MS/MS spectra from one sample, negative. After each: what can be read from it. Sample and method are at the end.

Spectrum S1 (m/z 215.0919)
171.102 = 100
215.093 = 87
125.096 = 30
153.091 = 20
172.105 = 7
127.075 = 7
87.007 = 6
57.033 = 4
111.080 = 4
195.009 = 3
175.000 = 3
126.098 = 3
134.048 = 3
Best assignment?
Unknown. tR 6.7 min. Energy setting: 30.

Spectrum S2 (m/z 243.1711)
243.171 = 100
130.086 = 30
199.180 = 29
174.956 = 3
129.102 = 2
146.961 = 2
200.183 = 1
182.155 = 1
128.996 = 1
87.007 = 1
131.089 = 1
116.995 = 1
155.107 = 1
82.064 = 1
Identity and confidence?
Candidate ion formulas, none certain: C12H23N2O3- (score 0.85, explains 55%). Top candidate: [M-H]- of C12H24N2O3. Under C12H23N2O3-: fragment formulas: 199.180 C11H23N2O-, 130.086 C6H12NO2-, 129.102 C6H13N2O-. Losses from the precursor: CO2 to 199.180. tR 7.1 min. Energy setting: 30.

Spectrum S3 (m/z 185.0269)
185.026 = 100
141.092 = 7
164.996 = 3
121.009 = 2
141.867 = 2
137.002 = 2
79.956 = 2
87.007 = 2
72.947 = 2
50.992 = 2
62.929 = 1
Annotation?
Losses from the precursor: CH2O2 + H2O to 121.009. tR 7.0 min. Energy setting: 30.

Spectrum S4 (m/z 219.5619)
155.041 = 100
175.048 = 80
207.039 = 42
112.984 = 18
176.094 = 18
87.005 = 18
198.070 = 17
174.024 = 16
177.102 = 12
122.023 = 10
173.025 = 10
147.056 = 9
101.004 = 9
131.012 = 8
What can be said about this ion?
Reads as multiply charged ion. Another ion of the same compound would help confirm this. Estimated probability 0.90. The spectrum may be mixed. tR 6.3 min. Energy setting: 30.

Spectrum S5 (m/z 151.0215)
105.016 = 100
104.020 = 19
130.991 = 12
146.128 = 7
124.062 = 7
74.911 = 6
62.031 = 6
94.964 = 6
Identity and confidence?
Losses from the precursor: CH2O2 to 105.016. tR 6.7 min. Energy setting: 30.

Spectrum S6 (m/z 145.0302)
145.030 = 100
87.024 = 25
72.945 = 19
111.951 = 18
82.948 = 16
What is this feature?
Reads as inorganic or metal-containing ion. Estimated probability 0.65. tR 6.0 min. Energy setting: 30.

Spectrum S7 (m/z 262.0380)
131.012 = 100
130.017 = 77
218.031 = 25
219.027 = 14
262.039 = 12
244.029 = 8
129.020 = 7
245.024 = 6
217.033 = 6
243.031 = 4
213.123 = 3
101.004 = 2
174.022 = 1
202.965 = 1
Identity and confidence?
Reads as metal adduct ion. Estimated probability 0.60. tR 5.6 min. Energy setting: 30.

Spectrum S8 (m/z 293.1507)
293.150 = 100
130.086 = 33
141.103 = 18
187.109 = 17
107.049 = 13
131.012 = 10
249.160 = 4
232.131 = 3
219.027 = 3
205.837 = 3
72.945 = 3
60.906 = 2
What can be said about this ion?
Losses from the precursor: CO2 to 249.160. tR 6.2 min. Energy setting: 30.

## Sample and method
Source: Homo sapiens
Acquired on: Agilent 6545 QTOF
Preparation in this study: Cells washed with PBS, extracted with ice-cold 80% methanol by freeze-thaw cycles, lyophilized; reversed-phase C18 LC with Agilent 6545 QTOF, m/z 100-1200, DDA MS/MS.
Extract: 80% methanol
Strain: MDA-MB-231
Genotype: KDM2B knockdown (shKDM2B)
Material: breast cancer cells
Sample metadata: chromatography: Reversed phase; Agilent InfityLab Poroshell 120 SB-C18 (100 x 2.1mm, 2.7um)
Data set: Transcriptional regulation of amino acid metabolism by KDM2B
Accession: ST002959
